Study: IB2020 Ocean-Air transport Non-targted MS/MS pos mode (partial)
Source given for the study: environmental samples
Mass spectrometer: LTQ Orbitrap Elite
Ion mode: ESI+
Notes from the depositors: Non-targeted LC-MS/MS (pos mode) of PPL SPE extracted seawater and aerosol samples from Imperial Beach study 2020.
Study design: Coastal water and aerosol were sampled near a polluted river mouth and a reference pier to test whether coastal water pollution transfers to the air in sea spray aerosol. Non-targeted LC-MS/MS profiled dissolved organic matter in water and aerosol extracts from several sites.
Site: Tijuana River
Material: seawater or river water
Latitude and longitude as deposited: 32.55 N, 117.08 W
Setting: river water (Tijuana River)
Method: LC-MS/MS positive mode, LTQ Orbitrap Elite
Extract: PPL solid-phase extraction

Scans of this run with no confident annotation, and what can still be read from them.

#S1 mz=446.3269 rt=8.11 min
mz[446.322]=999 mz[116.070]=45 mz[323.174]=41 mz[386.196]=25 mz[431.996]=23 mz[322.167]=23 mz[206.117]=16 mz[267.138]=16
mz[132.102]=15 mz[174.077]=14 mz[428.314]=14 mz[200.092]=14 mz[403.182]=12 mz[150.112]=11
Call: Composition C27H44NO4+; not identified further.

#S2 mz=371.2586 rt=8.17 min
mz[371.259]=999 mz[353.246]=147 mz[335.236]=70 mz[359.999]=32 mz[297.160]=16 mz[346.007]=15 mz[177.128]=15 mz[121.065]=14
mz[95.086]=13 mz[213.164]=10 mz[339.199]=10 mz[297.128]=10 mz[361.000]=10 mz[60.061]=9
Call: Formula candidates: C24H35O3+ (33% of fragment height). If C24H35O3+: main product ions: 353.246 C24H33O2+, 335.236 C24H31O+, 177.128 C12H17O+, 121.065 C8H9O+, 95.086 C7H11+. Mass differences fit H2O to 353.246, 2 H2O to 335.236.

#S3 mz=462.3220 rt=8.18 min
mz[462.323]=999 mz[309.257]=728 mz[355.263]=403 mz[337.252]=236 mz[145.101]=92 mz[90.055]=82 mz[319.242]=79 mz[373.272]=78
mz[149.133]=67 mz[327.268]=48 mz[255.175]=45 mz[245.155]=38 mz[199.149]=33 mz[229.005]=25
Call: Low-mass fragments fit 145.101 C11H13+, 90.055 C3H8NO2+.

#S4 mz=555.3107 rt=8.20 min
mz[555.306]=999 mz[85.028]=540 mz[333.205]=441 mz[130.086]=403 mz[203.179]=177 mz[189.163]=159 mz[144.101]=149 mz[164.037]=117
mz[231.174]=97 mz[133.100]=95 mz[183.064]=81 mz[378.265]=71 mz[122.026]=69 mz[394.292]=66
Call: Formula candidates: C28H47N2O7S+ (90% of fragment height). Low-mass fragments fit 144.101 C7H14NO2+, 133.100 C10H13+, 130.086 C6H12NO2+, 85.028 C4H5O2+.

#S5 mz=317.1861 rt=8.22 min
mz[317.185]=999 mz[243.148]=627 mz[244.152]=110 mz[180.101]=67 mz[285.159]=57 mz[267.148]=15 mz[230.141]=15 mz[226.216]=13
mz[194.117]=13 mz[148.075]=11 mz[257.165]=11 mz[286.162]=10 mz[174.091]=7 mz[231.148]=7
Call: [M+H]+ of C18H24N2O3; a weak lead is CCC1=C(C)C(=O)NC1=Cc1[nH]c(C)c(CCC(=O)OC)c1C or something close to it. Class: Tetrapyrroles and derivatives.
Annotated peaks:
317.185: C18H25N2O3+ (precursor)
285.159: C17H21N2O2+ (CH4O lost)
243.148: C15H19N2O+ (C3H6O2 lost)
180.101: C10H14NO2+
Chance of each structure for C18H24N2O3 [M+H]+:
CCC1=C(C)C(=O)NC1=Cc1[nH]c(C)c(CCC(=O)OC)c1C: 0.14
CCC1=C(C)C(=O)NC1=Cc1[nH]c(C)c(C)c1CCC(=O)OC: 0.04
none of these: 0.82

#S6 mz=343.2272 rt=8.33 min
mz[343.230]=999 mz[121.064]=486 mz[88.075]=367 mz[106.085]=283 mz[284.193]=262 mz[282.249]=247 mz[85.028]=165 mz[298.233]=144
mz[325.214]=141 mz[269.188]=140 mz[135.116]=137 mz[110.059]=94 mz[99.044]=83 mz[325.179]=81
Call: Ion C22H31O3+, likely [M+H]+ of C22H30O3; structure open.

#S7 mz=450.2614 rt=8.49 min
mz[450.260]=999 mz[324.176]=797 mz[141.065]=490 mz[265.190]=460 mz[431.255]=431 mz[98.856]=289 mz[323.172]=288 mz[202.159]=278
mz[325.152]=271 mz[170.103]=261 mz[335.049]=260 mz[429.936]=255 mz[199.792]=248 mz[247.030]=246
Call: Composition C21H41NO7P+; not identified further. A better scan would help confirm this.

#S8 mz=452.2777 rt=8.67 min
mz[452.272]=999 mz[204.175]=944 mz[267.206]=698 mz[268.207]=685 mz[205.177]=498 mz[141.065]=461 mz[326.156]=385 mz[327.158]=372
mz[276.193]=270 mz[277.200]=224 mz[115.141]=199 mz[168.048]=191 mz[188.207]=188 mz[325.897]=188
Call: Composition C21H43NO7P+; not identified further. A better scan would help confirm this.

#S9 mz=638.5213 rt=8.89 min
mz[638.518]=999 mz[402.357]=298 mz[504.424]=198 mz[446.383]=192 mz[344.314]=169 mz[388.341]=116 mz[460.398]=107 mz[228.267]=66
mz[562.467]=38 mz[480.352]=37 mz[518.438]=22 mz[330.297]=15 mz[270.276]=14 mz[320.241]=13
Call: Formula candidates: C34H72NO9+ (80% of fragment height). If C34H72NO9+: assigned ions: 504.424 C28H58NO6+, 480.352 C24H50NO8+, 460.398 C26H54NO5+, 446.383 C25H52NO5+, 402.357 C23H48NO4+, 388.341 C22H46NO4+, 344.314 C20H42NO3+, 320.241 C16H34NO5+, 228.267 C15H34N+.

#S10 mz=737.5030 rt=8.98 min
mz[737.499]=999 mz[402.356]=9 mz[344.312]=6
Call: Best ion formula, uncertain: C36H74NaO13+. Another ion of the same compound would help confirm this.

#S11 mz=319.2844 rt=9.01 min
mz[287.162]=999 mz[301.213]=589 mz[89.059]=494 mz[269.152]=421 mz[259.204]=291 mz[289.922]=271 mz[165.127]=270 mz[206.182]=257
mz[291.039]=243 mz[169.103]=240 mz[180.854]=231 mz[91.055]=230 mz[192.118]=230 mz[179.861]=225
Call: Composition C18H39O4+; not identified further. A better scan would help confirm this.

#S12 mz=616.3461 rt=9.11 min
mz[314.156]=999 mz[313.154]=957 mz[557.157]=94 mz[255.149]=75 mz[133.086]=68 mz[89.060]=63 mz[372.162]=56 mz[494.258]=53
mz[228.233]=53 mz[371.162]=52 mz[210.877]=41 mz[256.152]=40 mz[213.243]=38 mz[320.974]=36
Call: Composition C27H55NO12P+; not identified further. A better scan would help confirm this.
Annotated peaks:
133.086: C6H13O3+
89.060: C4H9O2+

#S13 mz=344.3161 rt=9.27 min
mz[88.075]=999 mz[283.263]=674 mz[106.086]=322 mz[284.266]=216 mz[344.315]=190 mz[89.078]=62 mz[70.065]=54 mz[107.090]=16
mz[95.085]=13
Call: [M+H]+ of C20H41NO3; a weak lead is N,N-bis(2-hydroxyethyl)hexadecanamide, CCCCCCCCCCCCCCCC(=O)N(CCO)CCO or something close to it. Class: Fatty Acyls.
Annotated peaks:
344.315: C20H42NO3+ (precursor)
283.263: C18H35O2+ (C2H7NO lost)
106.086: C4H12NO2+
88.075: C4H10NO+
70.065: C4H8N+
Chance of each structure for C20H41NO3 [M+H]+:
N,N-bis(2-hydroxyethyl)hexadecanamide, CCCCCCCCCCCCCCCC(=O)N(CCO)CCO: 0.56
2-(2-hydroxyethylamino)ethyl hexadecanoate, CCCCCCCCCCCCCCCC(=O)OCCNCCO (in silico): 0.04
none of these: 0.40

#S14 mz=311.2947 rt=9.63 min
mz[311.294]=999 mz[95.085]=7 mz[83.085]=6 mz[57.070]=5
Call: Ion C20H39O2+, likely [M+H]+ of C20H38O2; structure open.
Annotated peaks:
311.294: C20H39O2+ (precursor)
95.085: C7H11+
83.085: C6H11+
57.070: C4H9+
Chance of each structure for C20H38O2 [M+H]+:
oleyl acetate, CCCCCCCCC=CCCCCCCCCOC(C)=O: 0.41
Vaccenyl acetate, CCCCCCC=CCCCCCCCCCCOC(C)=O: 0.18
[(Z)-octadec-8-enyl] acetate, CCCCCCCCCC=CCCCCCCCOC(C)=O: 0.04
none of these: 0.37

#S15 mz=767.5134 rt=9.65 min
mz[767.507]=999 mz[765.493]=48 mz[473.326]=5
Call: Composition C37H76NaO14+; not identified further. Another ion of the same compound would help confirm this.

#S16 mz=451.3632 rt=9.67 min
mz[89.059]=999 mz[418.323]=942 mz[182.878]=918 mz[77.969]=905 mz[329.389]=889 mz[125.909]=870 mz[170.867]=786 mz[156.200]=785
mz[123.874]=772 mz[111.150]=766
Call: Composition C24H51O7+; not identified further. A better scan would help confirm this.

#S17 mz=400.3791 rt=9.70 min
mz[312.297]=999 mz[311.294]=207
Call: Best ion formula, uncertain: C24H50NO3+. Some main peaks are unassigned, so the spectrum may be mixed.

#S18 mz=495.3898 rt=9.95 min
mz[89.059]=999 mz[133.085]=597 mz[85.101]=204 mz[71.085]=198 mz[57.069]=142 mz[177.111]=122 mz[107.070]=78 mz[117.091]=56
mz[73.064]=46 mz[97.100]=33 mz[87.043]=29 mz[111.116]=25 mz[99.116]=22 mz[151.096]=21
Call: [M+H]+ of C26H54O8; a weak lead is Dodecylheptaglycol, CCCCCCCCCCCCOCCOCCOCCOCCOCCOCCOCCO or something close to it. Class: Organooxygen compounds.
Annotated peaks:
177.111: C8H17O4+
133.085: C6H13O3+
117.091: C6H13O2+
107.070: C4H11O3+
89.059: C4H9O2+
85.101: C6H13+
73.064: C4H9O+
71.085: C5H11+
57.069: C4H9+
Chance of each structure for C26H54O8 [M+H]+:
Dodecylheptaglycol, CCCCCCCCCCCCOCCOCCOCCOCCOCCOCCOCCO: 0.50
none of these: 0.50

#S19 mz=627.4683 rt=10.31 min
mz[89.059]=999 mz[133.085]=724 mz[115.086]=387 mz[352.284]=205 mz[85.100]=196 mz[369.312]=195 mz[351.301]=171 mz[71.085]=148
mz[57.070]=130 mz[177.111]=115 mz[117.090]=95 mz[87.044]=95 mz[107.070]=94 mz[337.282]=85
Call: Ion C32H67O11+, likely [M+H]+ of C32H66O11; structure open.
Annotated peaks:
177.111: C8H17O4+
133.085: C6H13O3+
107.070: C4H11O3+
89.059: C4H9O2+
87.044: C4H7O2+
85.100: C6H13+
71.085: C5H11+
57.070: C4H9+
Chance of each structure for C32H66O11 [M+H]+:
CCCCCCCCCCCCOCCOCCOCCOCCOCCOCCOCCOCCOCCOCCO: 0.39
none of these: 0.61

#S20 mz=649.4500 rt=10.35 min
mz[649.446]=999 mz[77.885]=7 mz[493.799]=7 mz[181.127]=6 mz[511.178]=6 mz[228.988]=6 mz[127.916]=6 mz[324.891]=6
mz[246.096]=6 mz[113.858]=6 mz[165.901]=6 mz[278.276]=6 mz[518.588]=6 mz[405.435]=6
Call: Best ion formula, uncertain: C32H66NaO11+. Another ion of the same compound would help confirm this.

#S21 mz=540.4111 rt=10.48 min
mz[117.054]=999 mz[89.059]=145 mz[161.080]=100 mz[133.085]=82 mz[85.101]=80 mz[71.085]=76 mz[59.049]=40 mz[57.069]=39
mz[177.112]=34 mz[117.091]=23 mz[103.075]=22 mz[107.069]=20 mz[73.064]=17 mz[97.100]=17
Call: Likely CCCCCCCCCCCCOCCOCCOCCOCCOCCOCCOCC(=O)OC or a close isomer (C27H54O9, [M+NH4]+). Class: Carboxylic acids and derivatives.
Annotated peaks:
161.080: C7H13O4+
133.085: C6H13O3+
117.054: C5H9O3+
89.059: C4H9O2+
85.101: C6H13+
71.085: C5H11+
Chance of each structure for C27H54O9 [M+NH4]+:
CCCCCCCCCCCCOCCOCCOCCOCCOCCOCCOCC(=O)OC: 0.75
none of these: 0.25

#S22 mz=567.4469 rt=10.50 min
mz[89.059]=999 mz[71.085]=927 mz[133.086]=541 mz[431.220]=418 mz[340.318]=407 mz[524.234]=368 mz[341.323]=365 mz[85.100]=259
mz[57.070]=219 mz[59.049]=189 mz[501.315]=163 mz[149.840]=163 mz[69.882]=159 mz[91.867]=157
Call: Ion C30H63O9+, likely [M+H]+ of C30H62O9; structure open.

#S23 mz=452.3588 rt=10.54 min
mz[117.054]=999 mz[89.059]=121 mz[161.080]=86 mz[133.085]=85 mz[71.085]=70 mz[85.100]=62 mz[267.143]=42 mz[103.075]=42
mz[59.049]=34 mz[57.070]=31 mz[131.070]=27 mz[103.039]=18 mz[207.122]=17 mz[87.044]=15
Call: [M+NH4]+ of C23H46O7; a weak lead is CCCCCCCCCCCCOCCOCCOCCOCCOCC(=O)OC or something close to it. Class: Carboxylic acids and derivatives.
Annotated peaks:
267.143: C11H23O7+
161.080: C7H13O4+
133.085: C6H13O3+
117.054: C5H9O3+
103.075: C5H11O2+
89.059: C4H9O2+
85.100: C6H13+
71.085: C5H11+
Chance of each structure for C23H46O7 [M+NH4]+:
CCCCCCCCCCCCOCCOCCOCCOCCOCC(=O)OC: 0.62
CCCCCCCCCCCCOCCOCCOCCOCCOCCC(=O)O: 0.04
none of these: 0.34

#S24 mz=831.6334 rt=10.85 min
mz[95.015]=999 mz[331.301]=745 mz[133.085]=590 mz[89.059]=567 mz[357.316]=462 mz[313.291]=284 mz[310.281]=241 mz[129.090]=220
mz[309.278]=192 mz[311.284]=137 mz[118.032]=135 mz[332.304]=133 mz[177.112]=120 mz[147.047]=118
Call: Low-mass fragments fit 133.085 C6H13O3+, 129.090 C7H13O2+, 89.059 C4H9O2+. Possible markers: 133.085 (polyethylene glycol unit), 89.059 (polyethylene glycol unit).

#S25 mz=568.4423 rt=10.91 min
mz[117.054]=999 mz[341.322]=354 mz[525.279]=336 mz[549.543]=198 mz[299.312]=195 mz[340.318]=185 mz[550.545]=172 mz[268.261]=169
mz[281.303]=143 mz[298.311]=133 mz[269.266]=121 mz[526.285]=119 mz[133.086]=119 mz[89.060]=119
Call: Best ion formula, uncertain: C29H62NO9+.

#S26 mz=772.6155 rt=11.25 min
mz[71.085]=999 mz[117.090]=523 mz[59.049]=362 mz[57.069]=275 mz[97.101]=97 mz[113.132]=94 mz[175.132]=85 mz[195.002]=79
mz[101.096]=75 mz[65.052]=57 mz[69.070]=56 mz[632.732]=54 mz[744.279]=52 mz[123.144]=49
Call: Ion C40H86NO12+, likely [M+NH4]+ of C40H82O12; structure open.
Annotated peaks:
175.132: C9H19O3+
117.090: C6H13O2+
113.132: C8H17+
101.096: C6H13O+
97.101: C7H13+
71.085: C5H11+
69.070: C5H9+
59.049: C3H7O+
57.069: C4H9+

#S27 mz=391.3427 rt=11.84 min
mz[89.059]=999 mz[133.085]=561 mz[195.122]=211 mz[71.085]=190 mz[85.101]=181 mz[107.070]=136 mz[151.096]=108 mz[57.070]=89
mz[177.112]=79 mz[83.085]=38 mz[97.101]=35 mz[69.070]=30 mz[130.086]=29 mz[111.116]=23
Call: [M+H]+ of C22H46O5; a weak lead is 2-[2-[2-(2-tetradecoxyethoxy)ethoxy]ethoxy]ethanol, CCCCCCCCCCCCCCOCCOCCOCCOCCO or something close to it. Class: Organooxygen compounds.
Annotated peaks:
195.122: C8H19O5+
151.096: C6H15O4+
107.070: C4H11O3+
85.101: C6H13+
71.085: C5H11+
57.070: C4H9+
Chance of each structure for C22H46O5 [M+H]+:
2-[2-[2-(2-tetradecoxyethoxy)ethoxy]ethoxy]ethanol, CCCCCCCCCCCCCCOCCOCCOCCOCCO: 0.65
none of these: 0.35

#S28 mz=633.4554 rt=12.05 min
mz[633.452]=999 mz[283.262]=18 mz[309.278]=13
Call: Ion C32H66NaO10+, likely [M+Na]+ of C32H66O10; structure open. Class: Organooxygen compounds. Another ion of the same compound would help confirm this.
Annotated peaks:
633.452: C32H66NaO10+ (precursor)
309.278: C20H37O2+
283.262: C18H35O2+

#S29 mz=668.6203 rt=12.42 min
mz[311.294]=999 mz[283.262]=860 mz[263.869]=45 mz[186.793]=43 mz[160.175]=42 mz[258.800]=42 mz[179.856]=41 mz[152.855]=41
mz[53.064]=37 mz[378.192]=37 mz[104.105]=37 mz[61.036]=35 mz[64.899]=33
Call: Best ion formula, uncertain: C41H82NO5+. A better scan would help confirm this.
Annotated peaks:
311.294: C20H39O2+
283.262: C18H35O2+
